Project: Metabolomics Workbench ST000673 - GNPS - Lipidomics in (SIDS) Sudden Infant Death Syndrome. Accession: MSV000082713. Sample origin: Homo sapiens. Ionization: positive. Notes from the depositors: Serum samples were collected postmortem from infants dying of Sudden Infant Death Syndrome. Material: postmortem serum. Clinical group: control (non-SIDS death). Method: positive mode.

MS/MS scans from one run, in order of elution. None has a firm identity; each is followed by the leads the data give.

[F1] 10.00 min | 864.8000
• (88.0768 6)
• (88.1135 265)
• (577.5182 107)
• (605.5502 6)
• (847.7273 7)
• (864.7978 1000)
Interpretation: Ion formula probably C54H106NO6+.

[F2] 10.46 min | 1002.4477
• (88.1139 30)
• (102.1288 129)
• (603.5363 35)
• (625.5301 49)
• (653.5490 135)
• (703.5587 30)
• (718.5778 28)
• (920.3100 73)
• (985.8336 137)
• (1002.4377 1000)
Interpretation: Fragments with one fitting formula: 102.1288 C6H16N+. Formula: undetermined. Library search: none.

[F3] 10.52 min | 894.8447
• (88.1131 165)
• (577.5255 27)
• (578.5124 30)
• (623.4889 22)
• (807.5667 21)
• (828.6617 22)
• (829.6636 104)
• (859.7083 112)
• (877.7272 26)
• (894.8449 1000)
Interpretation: Ion formula probably C56H112NO6+.

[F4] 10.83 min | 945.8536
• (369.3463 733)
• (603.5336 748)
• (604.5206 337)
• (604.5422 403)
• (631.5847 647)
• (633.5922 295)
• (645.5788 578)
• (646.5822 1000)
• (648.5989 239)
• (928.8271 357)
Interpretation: Ion formula probably C59H113N2O6+. This ion alone may not settle the call.
Fragment ions: 369.3463 C22H45N2O2+; 604.5206 C37H68N2O4+•; 631.5847 C38H79O6+; 633.5922 C40H77N2O3+

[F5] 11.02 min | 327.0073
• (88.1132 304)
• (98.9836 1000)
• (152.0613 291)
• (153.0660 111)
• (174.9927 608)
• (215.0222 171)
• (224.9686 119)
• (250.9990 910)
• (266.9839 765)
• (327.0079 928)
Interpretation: Ion formula probably C9H19Cl3O4P+. This spectrum alone may not be enough to confirm it.

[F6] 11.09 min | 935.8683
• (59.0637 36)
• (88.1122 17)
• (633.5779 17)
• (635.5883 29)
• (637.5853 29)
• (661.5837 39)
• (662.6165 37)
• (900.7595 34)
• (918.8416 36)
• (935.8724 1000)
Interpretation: Mass differences fit NH3 to 918.8416. Fragments with one fitting formula: 88.1122 C5H14N+. Formula: undetermined. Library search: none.

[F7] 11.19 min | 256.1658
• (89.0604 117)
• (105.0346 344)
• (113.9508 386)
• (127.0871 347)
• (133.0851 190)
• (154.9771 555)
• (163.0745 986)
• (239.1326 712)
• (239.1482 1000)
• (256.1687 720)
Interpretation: Fragments with one fitting formula: 127.0871 C6H11N2O+, 89.0604 C4H9O2+. Formula: undetermined. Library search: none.

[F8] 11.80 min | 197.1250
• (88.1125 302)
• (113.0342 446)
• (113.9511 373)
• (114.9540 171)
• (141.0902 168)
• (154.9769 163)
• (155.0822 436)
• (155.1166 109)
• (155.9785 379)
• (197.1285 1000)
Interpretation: Fragments with one fitting formula: 88.1125 C5H14N+. Formula: undetermined. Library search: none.
